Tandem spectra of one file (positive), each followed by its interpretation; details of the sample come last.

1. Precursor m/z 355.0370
[57.0700,6.9%] [60.0436,3.5%] [73.0292,5.2%](C3H5O2+) [85.1012,3.6%] [161.0967,3.1%]
[189.0156,100.0%](C8H6NaO4+ loss of C8H6O4) [217.0213,3.5%] [295.2624,5.5%] [312.3274,5.8%] [353.3577,2.8%]
Interpretation: Tentative composition C16H12NaO8+. Confidence 0.77. tR 11.9 min.

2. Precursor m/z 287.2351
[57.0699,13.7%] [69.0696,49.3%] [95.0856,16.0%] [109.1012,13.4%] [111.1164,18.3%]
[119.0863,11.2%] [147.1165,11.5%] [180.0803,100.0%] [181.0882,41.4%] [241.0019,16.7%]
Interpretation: Tentative composition C20H31O+. tR 9.3 min.

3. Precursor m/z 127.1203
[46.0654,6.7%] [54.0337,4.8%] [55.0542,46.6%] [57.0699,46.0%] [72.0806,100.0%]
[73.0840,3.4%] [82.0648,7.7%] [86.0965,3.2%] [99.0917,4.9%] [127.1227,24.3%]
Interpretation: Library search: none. No confident formula. Fragments with one fitting formula: 46.0654 C2H8N+. tR 14.6 min.

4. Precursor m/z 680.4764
[133.0858,7.5%] [283.1752,9.9%] [495.2657,26.6%](C30H40O4P+ loss of C12H27N) [551.3278,93.0%](C34H48O4P+ loss of C8H19N) [552.3311,27.1%]
[607.3909,100.0%](C38H56O4P+ loss of C4H11N) [663.4536,49.5%](C42H64O4P+ loss of NH3) [664.4553,22.7%] [677.4835,9.9%] [678.4821,6.6%]
Interpretation: [M+NH4]+ of C42H63O4P, probably Tris(2,4-di-tert-butylphenyl)phosphate, CC(C)(C)c1ccc(OP(=O)(Oc2ccc(C(C)(C)C)cc2C(C)(C)C)Oc2ccc(C(C)(C)C)cc2C(C)(C)C)c(C(C)(C)C)c1. Likely class: Organic phosphoric acids and derivatives. Confidence 0.77. tR 11.9 min.
Candidates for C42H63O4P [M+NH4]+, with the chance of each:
  Tris(2,4-di-tert-butylphenyl)phosphate, CC(C)(C)c1ccc(OP(=O)(Oc2ccc(C(C)(C)C)cc2C(C)(C)C)Oc2ccc(C(C)(C)C)cc2C(C)(C)C)c(C(C)(C)C)c1 (77%)
  something else (23%)

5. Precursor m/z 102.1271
[46.0654,18.7%](C2H8N+ loss of C4H8) [57.0701,50.1%](C4H9+ loss of C2H7N) [59.0602,58.9%] [60.0443,29.6%] [60.0814,6.0%](C3H10N+ loss of C3H6)
[70.0651,4.8%] [72.0807,14.5%](C4H10N+ loss of C2H6) [74.0965,23.6%](C4H12N+ loss of C2H4) [100.1119,23.6%] [102.1277,100.0%](C6H16N+ (precursor))
Interpretation: C6H16N+; most likely C6H15N as [M+H]+. No structure assigned. Likely class: Organonitrogen compounds. Confidence 0.99. tR 15.1 min.
Candidates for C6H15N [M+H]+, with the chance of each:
  N,N-dimethylbutylamine, CCCCN(C)C (36%)
  Triethylamine, CCN(CC)CC (11%)
  hexylamine, CCCCCCN (4%)
  something else (49%)

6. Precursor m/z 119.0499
[46.9951,2.3%] [53.0132,2.3%] [57.0334,79.0%](C3H5O+ loss of C2H6S) [61.0107,77.8%](C2H5S+ loss of C3H6O) [63.0260,9.6%](C2H7S+ loss of C3H4O)
[71.0494,3.0%] [75.0438,100.0%] [77.0417,12.2%](C3H9S+ loss of C2H2O) [104.0291,7.9%] [119.0519,51.8%](C5H11OS+ (precursor))
Interpretation: C5H11OS+; most likely C5H10OS as [M+H]+. No structure assigned. Confidence 0.86. tR 13.6 min.

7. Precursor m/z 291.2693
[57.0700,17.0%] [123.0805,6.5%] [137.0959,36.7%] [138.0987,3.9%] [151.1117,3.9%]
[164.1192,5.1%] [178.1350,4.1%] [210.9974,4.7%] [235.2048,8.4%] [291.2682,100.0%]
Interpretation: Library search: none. No confident formula. Fragments with one fitting formula: 151.1117 C10H15O+, 123.0805 C8H11O+, 57.0700 C4H9+. tR 14.5 min.

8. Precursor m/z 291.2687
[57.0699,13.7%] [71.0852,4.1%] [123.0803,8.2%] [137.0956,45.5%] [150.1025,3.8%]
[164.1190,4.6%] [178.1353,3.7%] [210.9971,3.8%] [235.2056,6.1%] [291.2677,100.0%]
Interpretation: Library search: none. No confident formula. Fragments with one fitting formula: 71.0852 C5H11+, 57.0699 C4H9+. tR 12.7 min.

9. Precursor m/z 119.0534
[46.9954,2.2%] [57.0335,66.0%](C3H5O+ loss of C2H6S) [61.0106,68.5%](C2H5S+ loss of C3H6O) [63.0260,4.8%](C2H7S+ loss of C3H4O) [75.0439,100.0%]
[77.0420,12.2%](C3H9S+ loss of C2H2O) [79.0200,1.7%] [87.0265,2.0%] [104.0291,8.1%] [119.0523,52.7%](C5H11OS+ (precursor))
Interpretation: C5H11OS+; most likely C5H10OS as [M+H]+. No structure assigned. Confidence 0.86. tR 13.7 min.

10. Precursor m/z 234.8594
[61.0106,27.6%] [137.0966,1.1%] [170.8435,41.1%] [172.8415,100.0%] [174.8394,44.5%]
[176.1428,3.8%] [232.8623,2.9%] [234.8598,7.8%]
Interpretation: Likely inorganic or metal-containing ion. Confidence 0.80. tR 11.0 min.

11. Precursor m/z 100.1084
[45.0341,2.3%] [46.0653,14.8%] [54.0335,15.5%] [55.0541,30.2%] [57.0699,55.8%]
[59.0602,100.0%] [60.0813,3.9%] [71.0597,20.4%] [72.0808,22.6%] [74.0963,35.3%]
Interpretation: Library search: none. No confident formula. tR 15.2 min.

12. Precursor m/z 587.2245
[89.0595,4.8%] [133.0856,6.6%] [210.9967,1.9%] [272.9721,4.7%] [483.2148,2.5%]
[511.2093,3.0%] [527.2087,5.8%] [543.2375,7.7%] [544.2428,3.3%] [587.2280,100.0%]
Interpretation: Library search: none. No confident formula. Mass differences fit CO2 to 543.2375, C2H4O2 to 527.2087. Fragments with one fitting formula: 89.0595 C4H9O2+. tR 10.4 min.

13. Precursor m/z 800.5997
[86.0966,1.2%](C5H12N+) [104.1067,26.0%](C5H14NO+) [132.1015,8.9%](C6H14NO2+) [178.1071,2.0%](C7H16NO4+) [184.0729,2.2%]
[195.0014,1.2%] [210.9974,0.8%] [451.3060,0.7%] [472.3626,0.9%] [800.6030,100.0%](C48H82NO8+ (precursor))
Interpretation: Tentative composition C48H82NO8+. tR 10.7 min.

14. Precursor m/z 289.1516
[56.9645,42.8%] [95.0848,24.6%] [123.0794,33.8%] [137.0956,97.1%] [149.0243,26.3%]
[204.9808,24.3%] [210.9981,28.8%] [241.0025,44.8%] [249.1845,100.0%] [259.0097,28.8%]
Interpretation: Tentative composition C12H27NaO4P+. Another ion of the same compound would help confirm this. Some main peaks are unassigned, so the spectrum may be mixed. tR 8.5 min.

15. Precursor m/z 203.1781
[81.0696,40.2%](C6H9+ loss of C9H14) [105.0698,59.3%](C8H9+ loss of C7H14) [109.1000,34.2%] [119.0857,49.7%](C9H11+ loss of C6H12) [130.0100,46.7%]
[133.1019,36.9%](C10H13+ loss of C5H10) [139.0146,100.0%] [139.9813,34.9%] [147.1157,91.6%](C11H15+ loss of C4H8) [161.1316,41.1%](C12H17+ loss of C3H6)
Interpretation: The ion is C15H23+. Confidence 1.00. tR 8.5 min.

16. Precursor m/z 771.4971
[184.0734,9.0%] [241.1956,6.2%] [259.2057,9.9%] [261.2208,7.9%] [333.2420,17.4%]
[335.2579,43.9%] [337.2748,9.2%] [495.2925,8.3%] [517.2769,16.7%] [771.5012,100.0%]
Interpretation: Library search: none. No confident formula. tR 11.0 min.

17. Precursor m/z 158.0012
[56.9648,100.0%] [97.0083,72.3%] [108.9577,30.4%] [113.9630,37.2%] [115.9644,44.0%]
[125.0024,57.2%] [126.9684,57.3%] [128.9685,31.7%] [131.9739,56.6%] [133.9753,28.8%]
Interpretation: Likely inorganic or metal-containing ion. Confidence 0.80. tR 16.0 min.

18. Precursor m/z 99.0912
[53.0372,4.7%] [55.0544,26.8%](C4H7+ loss of CH4N2) [56.0564,3.9%] [57.0694,11.1%](C4H9+ loss of CH2N2) [59.0604,100.0%](C2H7N2+ loss of C3H4)
[60.0448,33.0%] [71.0603,27.2%](C3H7N2+ loss of C2H4) [83.0840,2.9%]
Interpretation: C5H11N2+; most likely C5H10N2 as [M+H]+. No structure assigned. Confidence 0.71. tR 13.2 min.

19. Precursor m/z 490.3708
[95.0849,1.4%] [104.1070,40.2%](C5H14NO+) [132.1017,11.0%](C6H14NO2+) [210.9966,2.1%] [222.9950,2.2%]
[240.9990,1.6%] [313.2771,1.4%] [389.0176,1.5%] [488.3625,1.8%] [490.3723,100.0%](C26H52NO7+ (precursor))
Interpretation: Tentatively LDGCC 16:0, CCCCCCCCCCCCCCCC(=O)OCC(O)COC(OCC[N+](C)(C)C)C(=O)[O-] or a related isomer (C26H51NO7, [M+H]+). This scan alone may not settle the call. Confidence 0.67. tR 8.5 min.
Candidates, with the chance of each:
  LDGCC 16:0, CCCCCCCCCCCCCCCC(=O)OCC(O)COC(OCC[N+](C)(C)C)C(=O)[O-] as [M+H]+ (12%)
  LDGCC 16:0, CCCCCCCCCCCCCCCC(=O)OCC(O)COC(OCC[N+](C)(C)C)C(=O)O as [M]+ (4%)
  something else (84%)

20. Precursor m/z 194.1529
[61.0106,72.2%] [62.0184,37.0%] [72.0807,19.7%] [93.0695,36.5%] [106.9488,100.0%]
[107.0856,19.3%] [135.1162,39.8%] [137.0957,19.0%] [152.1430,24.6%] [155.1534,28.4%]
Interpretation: C12H20NO+; most likely C12H19NO as [M+H]+. No structure assigned. Some main peaks are unassigned, so the spectrum may be mixed. tR 14.7 min.

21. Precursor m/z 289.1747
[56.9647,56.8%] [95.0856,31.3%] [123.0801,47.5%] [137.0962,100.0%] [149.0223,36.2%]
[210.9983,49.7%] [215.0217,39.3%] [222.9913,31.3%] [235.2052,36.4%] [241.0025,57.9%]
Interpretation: The ion is C16H26NaO3+. This scan alone may not settle the call. Some main peaks are unassigned, so the spectrum may be mixed. tR 8.6 min.

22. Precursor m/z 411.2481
[57.0695,17.0%](C4H9+) [69.0695,13.9%](C5H9+) [81.0709,14.7%] [89.0593,19.3%] [204.9789,16.1%]
[241.0019,31.3%] [351.2256,14.3%] [367.2270,20.2%] [369.2406,100.0%](C22H34NaO3+ loss of C2H2O) [370.2421,18.5%]
Interpretation: Tentative composition C24H36NaO4+. This scan alone may not settle the call. Confidence 0.81. tR 9.8 min.

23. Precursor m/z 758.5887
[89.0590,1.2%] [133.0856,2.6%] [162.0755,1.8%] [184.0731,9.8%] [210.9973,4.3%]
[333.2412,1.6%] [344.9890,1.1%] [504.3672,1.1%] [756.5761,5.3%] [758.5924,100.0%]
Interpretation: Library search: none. No confident formula. Fragments with one fitting formula: 89.0590 C4H9O2+. tR 10.5 min.

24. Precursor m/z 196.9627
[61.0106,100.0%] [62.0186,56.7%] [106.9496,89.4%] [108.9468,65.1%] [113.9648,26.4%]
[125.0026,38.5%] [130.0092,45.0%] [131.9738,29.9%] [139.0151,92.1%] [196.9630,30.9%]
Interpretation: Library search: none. No confident formula. tR 8.4 min.

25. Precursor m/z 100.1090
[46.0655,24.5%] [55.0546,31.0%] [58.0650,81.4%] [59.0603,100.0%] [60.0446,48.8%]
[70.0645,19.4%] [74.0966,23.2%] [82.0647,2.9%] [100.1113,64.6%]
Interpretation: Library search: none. No confident formula. tR 14.3 min.

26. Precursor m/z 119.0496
[57.0335,79.7%](C3H5O+ loss of C2H6S) [58.0373,3.6%] [61.0106,68.2%](C2H5S+ loss of C3H6O) [62.0183,19.5%] [63.0263,7.4%](C2H7S+ loss of C3H4O)
[75.0439,100.0%] [77.0418,11.9%](C3H9S+ loss of C2H2O) [87.0256,3.2%] [104.0293,12.2%] [119.0521,54.4%](C5H11OS+ (precursor))
Interpretation: C5H11OS+; most likely C5H10OS as [M+H]+. No structure assigned. Confidence 0.86. tR 15.1 min.

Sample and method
Organism: Taonia atomaria
Instrument: LCMS-qTOF
Preparation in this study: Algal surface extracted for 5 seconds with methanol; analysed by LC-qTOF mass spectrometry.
Run details: material: algal surface extract; extract: methanol, 5 s surface rinse
Study: Taonia atomaria COHESION project surface extract
Keywords: Seaweed, Surface, Brown algae, Surface metabolites
